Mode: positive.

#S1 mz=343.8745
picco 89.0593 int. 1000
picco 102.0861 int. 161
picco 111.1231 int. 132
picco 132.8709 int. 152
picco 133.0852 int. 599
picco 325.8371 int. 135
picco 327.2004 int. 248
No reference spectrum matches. Formula: undetermined. The spectrum may be mixed. Eluted at 811 s. Energy setting: 35.

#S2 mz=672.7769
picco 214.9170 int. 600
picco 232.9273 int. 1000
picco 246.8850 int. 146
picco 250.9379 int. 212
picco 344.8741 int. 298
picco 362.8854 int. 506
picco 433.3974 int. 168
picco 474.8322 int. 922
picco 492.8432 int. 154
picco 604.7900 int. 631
Reads as inorganic or metal-containing ion. Eluted at 822 s. Energy setting: 35.

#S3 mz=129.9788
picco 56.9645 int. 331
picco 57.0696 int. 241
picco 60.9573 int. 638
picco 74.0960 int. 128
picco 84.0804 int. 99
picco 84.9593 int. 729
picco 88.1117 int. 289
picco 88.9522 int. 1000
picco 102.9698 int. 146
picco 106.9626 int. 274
Reads as inorganic or metal-containing ion. The spectrum may be mixed. Eluted at 821 s. Energy setting: 35.

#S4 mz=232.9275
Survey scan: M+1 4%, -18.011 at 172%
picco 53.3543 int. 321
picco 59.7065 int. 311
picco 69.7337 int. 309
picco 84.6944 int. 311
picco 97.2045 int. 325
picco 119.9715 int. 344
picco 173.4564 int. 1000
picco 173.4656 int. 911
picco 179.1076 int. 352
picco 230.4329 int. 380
Best ion formula, uncertain: C4H3NaO6PS+. A better scan would help confirm this. Some main peaks are unassigned, so the spectrum may be mixed. Eluted at 824 s. Energy setting: 35.

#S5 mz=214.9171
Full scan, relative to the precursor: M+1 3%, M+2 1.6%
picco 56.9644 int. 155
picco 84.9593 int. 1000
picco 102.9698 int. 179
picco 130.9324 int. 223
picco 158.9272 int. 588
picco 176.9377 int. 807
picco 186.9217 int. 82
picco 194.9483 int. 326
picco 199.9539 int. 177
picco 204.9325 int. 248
Reads as inorganic or metal-containing ion. Eluted at 820 s. Energy setting: 35.

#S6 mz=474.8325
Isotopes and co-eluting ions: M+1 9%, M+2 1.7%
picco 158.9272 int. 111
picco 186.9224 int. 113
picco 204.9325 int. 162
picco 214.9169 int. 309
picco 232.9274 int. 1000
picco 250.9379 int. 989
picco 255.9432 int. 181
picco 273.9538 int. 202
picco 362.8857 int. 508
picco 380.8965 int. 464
Reads as inorganic or metal-containing ion. Eluted at 819 s. Energy setting: 35.

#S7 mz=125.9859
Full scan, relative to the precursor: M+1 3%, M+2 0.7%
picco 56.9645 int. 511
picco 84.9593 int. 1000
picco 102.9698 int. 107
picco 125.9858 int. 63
Probably not a sample metabolite as such: calcium adduct ion, CaC3H4NO2+. Eluted at 819 s. Energy setting: 35.

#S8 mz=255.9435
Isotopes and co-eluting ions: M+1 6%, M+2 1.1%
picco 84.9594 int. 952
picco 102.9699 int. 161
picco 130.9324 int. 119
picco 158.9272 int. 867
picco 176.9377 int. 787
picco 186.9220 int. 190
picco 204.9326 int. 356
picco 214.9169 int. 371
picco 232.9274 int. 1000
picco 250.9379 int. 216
Reads as inorganic or metal-containing ion. Eluted at 819 s. Energy setting: 35.

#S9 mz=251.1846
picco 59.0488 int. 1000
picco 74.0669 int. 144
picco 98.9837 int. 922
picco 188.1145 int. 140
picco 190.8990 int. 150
Best ion formula, uncertain: C12H27O5+. Some main peaks are unassigned, so the spectrum may be mixed. The spectrum may be mixed. Eluted at 815 s. Energy setting: 35.

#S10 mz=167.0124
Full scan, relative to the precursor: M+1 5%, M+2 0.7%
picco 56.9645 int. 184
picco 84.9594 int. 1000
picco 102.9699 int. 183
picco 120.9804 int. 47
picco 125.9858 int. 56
Reads as inorganic or metal-containing ion. Eluted at 818 s. Energy setting: 35.

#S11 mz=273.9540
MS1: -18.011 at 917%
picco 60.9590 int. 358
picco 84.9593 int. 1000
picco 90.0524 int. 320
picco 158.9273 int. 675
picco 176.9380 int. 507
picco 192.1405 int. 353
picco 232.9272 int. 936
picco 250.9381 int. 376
Reads as inorganic or metal-containing ion. Eluted at 821 s. Energy setting: 35.

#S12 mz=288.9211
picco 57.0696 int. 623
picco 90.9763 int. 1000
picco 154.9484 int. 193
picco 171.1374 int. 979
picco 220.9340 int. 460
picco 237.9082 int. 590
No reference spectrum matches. Formula: undetermined. Eluted at 815 s. Energy setting: 35.

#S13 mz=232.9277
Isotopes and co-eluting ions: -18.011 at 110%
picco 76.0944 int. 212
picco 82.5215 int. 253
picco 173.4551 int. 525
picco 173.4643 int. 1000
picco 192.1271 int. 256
Best ion formula, uncertain: C4H3NaO6PS+. A better scan would help confirm this. Some main peaks are unassigned, so the spectrum may be mixed. Eluted at 814 s. Energy setting: 35.

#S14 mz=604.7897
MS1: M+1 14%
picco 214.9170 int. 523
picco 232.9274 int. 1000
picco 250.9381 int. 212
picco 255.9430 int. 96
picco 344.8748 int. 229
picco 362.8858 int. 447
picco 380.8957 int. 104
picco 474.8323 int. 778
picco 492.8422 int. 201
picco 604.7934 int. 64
Reads as inorganic or metal-containing ion. Eluted at 818 s. Energy setting: 35.

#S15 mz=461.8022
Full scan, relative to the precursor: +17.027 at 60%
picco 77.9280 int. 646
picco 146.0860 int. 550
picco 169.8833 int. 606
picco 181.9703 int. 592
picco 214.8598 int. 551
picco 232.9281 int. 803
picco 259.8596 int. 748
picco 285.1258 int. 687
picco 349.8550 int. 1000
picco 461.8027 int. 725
Reads as inorganic or metal-containing ion. Eluted at 824 s. Energy setting: 35.

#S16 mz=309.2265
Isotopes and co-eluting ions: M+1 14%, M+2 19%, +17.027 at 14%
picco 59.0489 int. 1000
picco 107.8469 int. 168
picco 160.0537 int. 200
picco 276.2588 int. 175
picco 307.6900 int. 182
Tentatively PPG (5), CC(O)COC(C)COC(C)COC(C)COC(C)CO (C15H32O6, [M+H]+). Eluted at 811 s. Energy setting: 35.
Ranked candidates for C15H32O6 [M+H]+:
- 52% PPG (5), CC(O)COC(C)COC(C)COC(C)COC(C)CO
- 48% not listed
Peak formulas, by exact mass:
- 59.0489 C3H7O+

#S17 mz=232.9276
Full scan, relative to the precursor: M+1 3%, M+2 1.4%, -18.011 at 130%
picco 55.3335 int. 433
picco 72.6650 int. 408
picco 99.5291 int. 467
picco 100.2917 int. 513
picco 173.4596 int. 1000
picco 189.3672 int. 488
Best ion formula, uncertain: C4H3NaO6PS+. A better scan would help confirm this. Some main peaks are unassigned, so the spectrum may be mixed. Eluted at 821 s. Energy setting: 35.

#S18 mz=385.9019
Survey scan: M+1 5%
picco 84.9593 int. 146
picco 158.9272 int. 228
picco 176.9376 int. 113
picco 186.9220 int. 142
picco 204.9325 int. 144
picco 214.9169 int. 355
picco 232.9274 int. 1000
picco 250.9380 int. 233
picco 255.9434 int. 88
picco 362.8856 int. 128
Reads as inorganic or metal-containing ion. Eluted at 821 s. Energy setting: 35.

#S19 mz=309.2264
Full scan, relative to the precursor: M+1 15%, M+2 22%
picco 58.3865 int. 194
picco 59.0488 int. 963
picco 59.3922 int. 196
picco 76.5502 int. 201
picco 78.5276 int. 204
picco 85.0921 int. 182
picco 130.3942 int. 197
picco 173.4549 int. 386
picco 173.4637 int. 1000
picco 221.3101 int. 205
Tentatively PPG (5), CC(O)COC(C)COC(C)COC(C)COC(C)CO (C15H32O6, [M+H]+). Some main peaks are unassigned, so the spectrum may be mixed. Eluted at 814 s. Energy setting: 35.

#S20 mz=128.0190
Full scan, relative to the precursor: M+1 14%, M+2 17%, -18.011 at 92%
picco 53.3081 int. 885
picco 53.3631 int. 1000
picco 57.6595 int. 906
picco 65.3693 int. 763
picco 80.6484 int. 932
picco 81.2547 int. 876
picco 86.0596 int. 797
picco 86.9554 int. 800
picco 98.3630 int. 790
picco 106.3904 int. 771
Reads as inorganic or metal-containing ion. A better scan would help confirm this. Eluted at 813 s. Energy setting: 35.

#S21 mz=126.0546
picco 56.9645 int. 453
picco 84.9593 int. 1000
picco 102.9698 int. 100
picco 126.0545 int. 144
The ion is C6H8NO2+. Some main peaks are unassigned, so the spectrum may be mixed. The spectrum may be mixed. Eluted at 821 s. Energy setting: 35.

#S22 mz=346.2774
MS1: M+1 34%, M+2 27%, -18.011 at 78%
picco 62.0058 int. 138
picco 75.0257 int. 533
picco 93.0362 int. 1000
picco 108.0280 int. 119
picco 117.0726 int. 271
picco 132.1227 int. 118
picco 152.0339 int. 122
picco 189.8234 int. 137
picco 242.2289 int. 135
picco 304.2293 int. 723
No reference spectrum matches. Ranked ion formulas (unconfirmed): C19H40NO2S+, score 0.30. Neutral losses: C3H6 to 304.2293. Eluted at 810 s. Energy setting: 35.

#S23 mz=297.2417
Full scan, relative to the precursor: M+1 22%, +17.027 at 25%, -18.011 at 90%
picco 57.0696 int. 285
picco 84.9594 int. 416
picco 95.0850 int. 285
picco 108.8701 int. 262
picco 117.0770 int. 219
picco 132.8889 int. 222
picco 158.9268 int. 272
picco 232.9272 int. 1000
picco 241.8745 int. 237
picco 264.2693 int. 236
The ion is C18H33O3+. A better scan would help confirm this. Some main peaks are unassigned, so the spectrum may be mixed. Eluted at 811 s. Energy setting: 35.

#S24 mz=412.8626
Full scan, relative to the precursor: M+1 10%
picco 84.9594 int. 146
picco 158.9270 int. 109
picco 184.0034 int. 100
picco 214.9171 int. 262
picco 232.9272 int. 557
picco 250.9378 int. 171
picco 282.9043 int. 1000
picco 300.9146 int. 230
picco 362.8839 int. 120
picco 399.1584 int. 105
Reads as inorganic or metal-containing ion. Eluted at 820 s. Energy setting: 35.

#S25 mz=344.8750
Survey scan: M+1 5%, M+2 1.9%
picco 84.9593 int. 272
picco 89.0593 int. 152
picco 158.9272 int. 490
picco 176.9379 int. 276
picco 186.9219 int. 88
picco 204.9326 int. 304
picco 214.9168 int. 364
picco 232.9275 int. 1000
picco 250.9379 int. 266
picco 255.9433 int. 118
Reads as inorganic or metal-containing ion. Eluted at 820 s. Energy setting: 35.

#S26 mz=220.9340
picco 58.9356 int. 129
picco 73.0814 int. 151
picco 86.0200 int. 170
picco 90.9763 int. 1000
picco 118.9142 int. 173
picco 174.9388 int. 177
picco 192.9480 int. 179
Reads as inorganic or metal-containing ion. Eluted at 814 s. Energy setting: 35.

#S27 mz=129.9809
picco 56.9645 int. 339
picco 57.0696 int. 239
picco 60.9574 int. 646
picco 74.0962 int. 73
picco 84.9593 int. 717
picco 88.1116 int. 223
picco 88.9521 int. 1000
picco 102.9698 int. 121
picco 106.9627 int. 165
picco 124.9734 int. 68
Reads as inorganic or metal-containing ion. The spectrum may be mixed. Eluted at 820 s. Energy setting: 35.

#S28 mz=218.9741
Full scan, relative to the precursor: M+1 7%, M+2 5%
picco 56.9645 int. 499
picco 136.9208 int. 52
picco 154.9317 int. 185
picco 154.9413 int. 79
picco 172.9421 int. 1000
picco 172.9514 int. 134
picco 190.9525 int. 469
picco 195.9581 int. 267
Reads as inorganic or metal-containing ion. Eluted at 822 s. Energy setting: 35.

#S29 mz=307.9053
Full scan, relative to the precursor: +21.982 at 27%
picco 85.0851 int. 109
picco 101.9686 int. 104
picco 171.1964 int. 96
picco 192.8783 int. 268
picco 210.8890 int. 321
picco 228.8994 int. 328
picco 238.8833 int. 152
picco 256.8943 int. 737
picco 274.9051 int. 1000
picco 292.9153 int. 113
Reads as inorganic or metal-containing ion. Eluted at 820 s. Energy setting: 35.

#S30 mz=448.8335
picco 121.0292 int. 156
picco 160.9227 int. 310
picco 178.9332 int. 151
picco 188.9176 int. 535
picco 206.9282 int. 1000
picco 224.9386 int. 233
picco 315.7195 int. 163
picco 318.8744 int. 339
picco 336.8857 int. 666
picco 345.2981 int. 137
Reads as inorganic or metal-containing ion. Eluted at 822 s. Energy setting: 35.

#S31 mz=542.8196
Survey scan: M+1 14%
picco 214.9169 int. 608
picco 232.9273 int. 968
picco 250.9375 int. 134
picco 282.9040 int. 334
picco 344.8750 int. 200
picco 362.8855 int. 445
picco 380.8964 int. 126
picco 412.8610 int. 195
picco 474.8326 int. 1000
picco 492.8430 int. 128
Reads as inorganic or metal-containing ion. Eluted at 821 s. Energy setting: 35.

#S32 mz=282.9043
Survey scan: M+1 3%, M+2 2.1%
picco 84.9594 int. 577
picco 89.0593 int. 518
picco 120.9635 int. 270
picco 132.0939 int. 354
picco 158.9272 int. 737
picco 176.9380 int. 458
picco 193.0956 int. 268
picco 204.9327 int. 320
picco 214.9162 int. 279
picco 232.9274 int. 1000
Reads as inorganic or metal-containing ion. Eluted at 819 s. Energy setting: 35.

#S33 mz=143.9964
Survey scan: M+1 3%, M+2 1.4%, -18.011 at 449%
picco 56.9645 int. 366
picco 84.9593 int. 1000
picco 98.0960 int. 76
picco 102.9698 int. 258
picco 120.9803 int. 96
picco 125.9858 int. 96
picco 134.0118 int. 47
Reads as inorganic or metal-containing ion. Eluted at 824 s. Energy setting: 35.

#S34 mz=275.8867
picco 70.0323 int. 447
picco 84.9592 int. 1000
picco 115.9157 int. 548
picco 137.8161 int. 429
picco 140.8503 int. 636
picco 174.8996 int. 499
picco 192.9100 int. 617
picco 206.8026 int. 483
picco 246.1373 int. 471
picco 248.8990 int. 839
Reads as inorganic or metal-containing ion. Eluted at 828 s. Energy setting: 35.

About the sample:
Organism or sample type: Homo sapiens
Instrument: Obitrap ID-X Tribrid
Sample metadata: clinical group: deceased body donor; decomposition stage: Skeletonised; time: 219 days post-mortem; method: HILIC, positive ESI, metabolomics; material: tibial bone
Title: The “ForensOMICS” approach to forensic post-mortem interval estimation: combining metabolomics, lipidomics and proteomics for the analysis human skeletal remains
